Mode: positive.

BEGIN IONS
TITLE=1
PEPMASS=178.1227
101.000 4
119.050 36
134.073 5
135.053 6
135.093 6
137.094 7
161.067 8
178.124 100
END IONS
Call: Mass differences fit C3H9N to 119.050. Ion formula C11H16NO+; adduct and structure open. This scan alone may not settle the call. Retention time: 10.7 min.

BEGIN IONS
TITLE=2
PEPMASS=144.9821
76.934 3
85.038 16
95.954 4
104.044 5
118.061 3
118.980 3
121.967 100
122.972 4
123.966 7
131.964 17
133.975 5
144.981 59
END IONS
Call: Likely inorganic or metal-containing ion. Retention time: 10.8 min.

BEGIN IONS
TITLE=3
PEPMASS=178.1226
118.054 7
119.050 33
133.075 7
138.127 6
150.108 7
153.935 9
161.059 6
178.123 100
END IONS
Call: Mass differences fit C3H9N to 119.050. Ion formula probably C11H16NO+. Retention time: 10.8 min.

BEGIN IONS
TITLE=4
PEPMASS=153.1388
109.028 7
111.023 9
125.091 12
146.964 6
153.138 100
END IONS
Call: Ion formula probably C9H17N2+. This scan alone may not settle the call. Retention time: 10.8 min.

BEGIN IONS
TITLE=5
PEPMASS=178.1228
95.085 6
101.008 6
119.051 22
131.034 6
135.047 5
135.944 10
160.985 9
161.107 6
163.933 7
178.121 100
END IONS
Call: Small ions: 95.085 C7H11+. No confident formula. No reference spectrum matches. Retention time: 10.9 min.

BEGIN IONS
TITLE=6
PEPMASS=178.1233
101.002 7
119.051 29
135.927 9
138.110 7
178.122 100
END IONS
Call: Mass differences fit C3H9N to 119.051. Ion formula C11H16NO+; adduct and structure open. This scan alone may not settle the call. Retention time: 10.9 min.

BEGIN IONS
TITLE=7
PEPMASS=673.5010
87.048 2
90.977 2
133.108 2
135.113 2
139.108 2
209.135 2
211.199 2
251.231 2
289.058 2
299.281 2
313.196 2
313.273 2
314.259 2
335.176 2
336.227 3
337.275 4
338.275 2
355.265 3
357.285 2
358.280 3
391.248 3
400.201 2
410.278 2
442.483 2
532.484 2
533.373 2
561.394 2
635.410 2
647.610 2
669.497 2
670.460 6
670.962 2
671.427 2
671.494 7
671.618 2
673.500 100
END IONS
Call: Mass differences fit C2H8NO4P to 532.484. Small ions: 135.113 C5H15N2O2+. No confident formula. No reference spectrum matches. Retention time: 10.9 min.

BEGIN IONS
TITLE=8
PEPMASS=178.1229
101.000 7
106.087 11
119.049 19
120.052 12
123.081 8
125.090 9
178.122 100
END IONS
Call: Mass differences fit C3H9N to 119.049. Ion formula C11H16NO+; adduct and structure open. This scan alone may not settle the call. Retention time: 10.9 min.

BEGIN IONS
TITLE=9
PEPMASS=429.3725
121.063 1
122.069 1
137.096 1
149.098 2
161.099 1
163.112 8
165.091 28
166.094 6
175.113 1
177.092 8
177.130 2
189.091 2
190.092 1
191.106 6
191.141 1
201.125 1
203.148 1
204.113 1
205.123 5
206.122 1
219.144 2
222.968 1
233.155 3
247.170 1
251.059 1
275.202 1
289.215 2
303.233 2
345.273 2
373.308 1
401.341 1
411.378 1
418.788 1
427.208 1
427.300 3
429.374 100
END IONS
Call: Ion C29H49O2+, likely [M+H]+ of C29H48O2; structure open. Likely class: Prenol lipids. Retention time: 11.2 min.
Structure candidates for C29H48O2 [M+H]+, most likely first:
Cc1c(C)c2c(c(C)c1O)CCC(C)(C=CCC(C)CCCC(C)CCCC(C)C)O2 16%
something else 84%

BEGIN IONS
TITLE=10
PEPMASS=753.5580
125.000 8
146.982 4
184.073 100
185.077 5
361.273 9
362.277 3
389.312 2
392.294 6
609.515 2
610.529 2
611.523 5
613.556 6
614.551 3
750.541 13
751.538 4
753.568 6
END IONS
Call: Ion formula probably C43H79NO7P+. Retention time: 11.2 min.

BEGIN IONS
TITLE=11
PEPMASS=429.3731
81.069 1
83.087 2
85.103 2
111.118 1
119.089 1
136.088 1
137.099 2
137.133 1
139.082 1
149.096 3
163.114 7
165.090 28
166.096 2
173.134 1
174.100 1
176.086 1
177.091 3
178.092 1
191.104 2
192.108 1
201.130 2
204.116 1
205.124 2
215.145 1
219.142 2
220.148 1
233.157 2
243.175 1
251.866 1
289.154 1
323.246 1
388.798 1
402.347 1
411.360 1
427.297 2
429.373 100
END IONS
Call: Ion formula C29H49O2+; adduct and structure open. This scan alone may not settle the call. Retention time: 11.3 min.

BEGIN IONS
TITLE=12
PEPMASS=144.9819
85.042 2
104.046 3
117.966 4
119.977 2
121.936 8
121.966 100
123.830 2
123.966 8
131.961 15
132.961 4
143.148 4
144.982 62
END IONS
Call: Likely inorganic or metal-containing ion. Retention time: 11.3 min.

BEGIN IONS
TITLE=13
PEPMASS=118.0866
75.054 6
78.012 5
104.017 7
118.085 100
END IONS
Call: Ion formula probably C5H12NO2+. This scan alone may not settle the call. Retention time: 11.3 min.

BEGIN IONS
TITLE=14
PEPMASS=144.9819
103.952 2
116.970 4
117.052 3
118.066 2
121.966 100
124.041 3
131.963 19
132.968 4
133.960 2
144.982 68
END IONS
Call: Likely inorganic or metal-containing ion. Retention time: 11.3 min.

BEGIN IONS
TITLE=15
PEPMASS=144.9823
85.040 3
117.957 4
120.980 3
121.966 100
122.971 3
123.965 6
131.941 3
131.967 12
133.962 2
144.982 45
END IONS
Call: Likely inorganic or metal-containing ion. Retention time: 11.3 min.

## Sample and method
Sample origin: Mus musculus
Instrument: maXis
Run details: health: autism spectrum disorder model
Data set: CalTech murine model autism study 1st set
